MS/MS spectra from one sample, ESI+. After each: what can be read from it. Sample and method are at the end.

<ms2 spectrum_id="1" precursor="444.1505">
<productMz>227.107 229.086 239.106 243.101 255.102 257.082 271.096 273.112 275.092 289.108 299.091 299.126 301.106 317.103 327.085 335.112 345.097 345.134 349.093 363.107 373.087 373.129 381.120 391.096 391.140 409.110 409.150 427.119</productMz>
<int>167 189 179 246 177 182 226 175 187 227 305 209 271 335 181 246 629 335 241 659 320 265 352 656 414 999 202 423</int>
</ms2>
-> C19H26NO11+; most likely C19H22O11 as [M+NH4]+. No structure assigned. RT 172 s.

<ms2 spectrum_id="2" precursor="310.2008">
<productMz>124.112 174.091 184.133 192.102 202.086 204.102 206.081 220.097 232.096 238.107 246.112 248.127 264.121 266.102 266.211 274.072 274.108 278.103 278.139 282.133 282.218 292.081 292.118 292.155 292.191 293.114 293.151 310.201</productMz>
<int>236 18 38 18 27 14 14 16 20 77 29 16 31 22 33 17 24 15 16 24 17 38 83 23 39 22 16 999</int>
<ann>"C8H14N+" "" "C10H18NO2+" "C11H14NO2+" "" "" "" "" "" "C12H16NO4+" "" "" "" "" "C16H28NO2+" "" "" "" "" "" "" "" "" "" "C17H26NO3+" "" "" "precursor"</ann>
</ms2>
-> Best ion formula, uncertain: C17H28NO4+. A better scan would help confirm this. (p = 0.74). RT 175 s.

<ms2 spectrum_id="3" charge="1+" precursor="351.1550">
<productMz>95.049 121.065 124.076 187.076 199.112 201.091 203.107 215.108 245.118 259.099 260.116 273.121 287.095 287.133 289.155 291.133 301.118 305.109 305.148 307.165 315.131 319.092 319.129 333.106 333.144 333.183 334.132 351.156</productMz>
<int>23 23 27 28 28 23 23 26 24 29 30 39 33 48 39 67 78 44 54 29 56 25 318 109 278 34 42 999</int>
<ann>"C6H7O+" "C8H9O+" "C7H10NO+" "C12H11O2+" "C14H15O+" "C13H13O2+" "C13H15O2+" "C14H15O2+" "C15H17O3+" "" "" "C12H19NO6+•" "" "" "C16H21N2O3+" "C15H19N2O4+" "C16H17N2O4+" "" "" "C16H23N2O4+" "" "" "C16H19N2O5+" "" "C17H21N2O5+" "" "" "precursor"</ann>
</ms2>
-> Best ion formula, uncertain: C17H23N2O6+. (p = 0.85). RT 175 s.

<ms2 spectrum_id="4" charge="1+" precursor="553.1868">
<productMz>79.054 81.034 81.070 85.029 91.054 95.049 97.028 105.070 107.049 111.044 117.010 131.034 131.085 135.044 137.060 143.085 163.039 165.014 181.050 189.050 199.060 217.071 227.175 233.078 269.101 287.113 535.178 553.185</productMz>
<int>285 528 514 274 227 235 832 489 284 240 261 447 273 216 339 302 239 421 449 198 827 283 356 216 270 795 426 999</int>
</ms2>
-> Formula candidates: C21H33N2O15+ (96% of fragment height). If right, neutral C21H32N2O15, [M+H]+. Under C21H33N2O15+: main product ions: 535.178 C21H31N2O14+, 287.113 C13H19O7+, 269.101 C13H17O6+, 227.175 C12H23N2O2+, 217.071 C9H13O6+, 199.060 C9H11O5+, 189.050 C6H9N2O5+, 181.050 C9H9O4+, 165.014 C3H5N2O6+, 163.039 C9H7O3+, 143.085 C11H11+, 137.060 C8H9O2+, 135.044 C8H7O2+, 131.085 C10H11+, 131.034 C5H7O4+, 111.044 C6H7O2+, 107.049 C7H7O+, 105.070 C8H9+, 97.028 C5H5O2+, 95.049 C6H7O+, 91.054 C7H7+, 85.029 C4H5O2+, 81.070 C6H9+, 81.034 C5H5O+, 79.054 C6H7+. RT 176 s.

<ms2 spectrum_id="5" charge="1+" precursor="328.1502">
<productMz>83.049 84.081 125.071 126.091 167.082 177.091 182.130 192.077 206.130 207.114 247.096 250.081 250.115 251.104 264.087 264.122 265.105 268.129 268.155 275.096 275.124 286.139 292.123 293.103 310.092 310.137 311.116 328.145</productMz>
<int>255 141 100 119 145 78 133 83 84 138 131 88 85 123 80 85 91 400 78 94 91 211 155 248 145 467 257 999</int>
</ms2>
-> Neutral losses: C2H2O to 286.139, C2H4O2 to 268.129, C8H13NO5 to 125.071. Fragments with one fitting formula: 167.082 C8H11N2O2+, 126.091 C7H12NO+, 125.071 C6H9N2O+, 84.081 C5H10N+, 83.049 C5H7O+. Possible markers: 84.081 (lysine or pipecolate immonium). RT 169 s.

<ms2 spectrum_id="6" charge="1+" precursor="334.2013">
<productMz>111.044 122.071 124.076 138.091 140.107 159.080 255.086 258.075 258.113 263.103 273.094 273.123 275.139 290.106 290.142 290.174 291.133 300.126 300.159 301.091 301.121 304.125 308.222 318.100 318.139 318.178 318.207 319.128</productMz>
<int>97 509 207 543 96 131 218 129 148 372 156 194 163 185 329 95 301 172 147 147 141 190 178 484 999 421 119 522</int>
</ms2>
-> C19H28NO4+; most likely C19H27NO4 as [M+H]+. No structure assigned. Much of the strong signal is not assigned to this ion. RT 171 s.

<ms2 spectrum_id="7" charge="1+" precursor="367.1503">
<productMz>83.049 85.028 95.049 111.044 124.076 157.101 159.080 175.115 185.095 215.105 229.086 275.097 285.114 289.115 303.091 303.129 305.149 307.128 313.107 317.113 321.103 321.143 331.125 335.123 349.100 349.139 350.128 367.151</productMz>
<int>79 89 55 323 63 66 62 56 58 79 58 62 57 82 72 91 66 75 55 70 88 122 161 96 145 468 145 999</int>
<ann>"C5H7O+" "C4H5O2+" "C6H7O+" "C6H7O2+" "C7H10NO+" "C12H13+" "C11H11O+" "" "C13H13O+" "" "C14H13O3+" "" "" "C12H19NO7+•" "" "" "C16H21N2O4+" "" "" "C16H17N2O5+" "" "" "" "C16H19N2O6+" "" "C17H21N2O6+" "" "precursor"</ann>
</ms2>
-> C17H23N2O7+; most likely C17H22N2O7 as [M+H]+. No structure assigned. A better scan would help confirm this. (p = 0.74). RT 170 s.

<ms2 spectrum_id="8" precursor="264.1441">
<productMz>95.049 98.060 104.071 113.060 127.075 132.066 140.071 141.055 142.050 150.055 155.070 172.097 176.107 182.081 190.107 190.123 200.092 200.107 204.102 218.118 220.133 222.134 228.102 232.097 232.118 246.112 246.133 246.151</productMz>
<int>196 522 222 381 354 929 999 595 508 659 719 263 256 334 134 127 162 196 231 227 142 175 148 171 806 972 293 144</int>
<ann>"C6H7O+" "C5H8NO+" "C4H10NO2+" "C6H9O2+" "C7H11O2+" "C5H10NO3+" "C7H10NO2+" "C7H9O3+" "C6H8NO3+" "C8H8NO2+" "C8H11O3+" "C8H14NO3+" "" "C9H12NO3+" "C8H16NO4+" "" "C9H14NO4+" "" "" "" "" "C9H20NO5+" "" "" "C10H18NO5+" "" "C11H20NO5+" ""</ann>
</ms2>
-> C11H22NO6+; most likely C11H21NO6 as [M+H]+. No structure assigned. (p = 0.85). RT 171 s.

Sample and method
Source given for the study: environmental samples
Instrument: Q Exactive
Method: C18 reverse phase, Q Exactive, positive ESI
Extract: solid phase extraction (PPL), methanol
Material: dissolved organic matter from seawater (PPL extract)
Title: Lab ETNP 2017 and 2018
Tags: DOM, marine metabolomes
MassIVE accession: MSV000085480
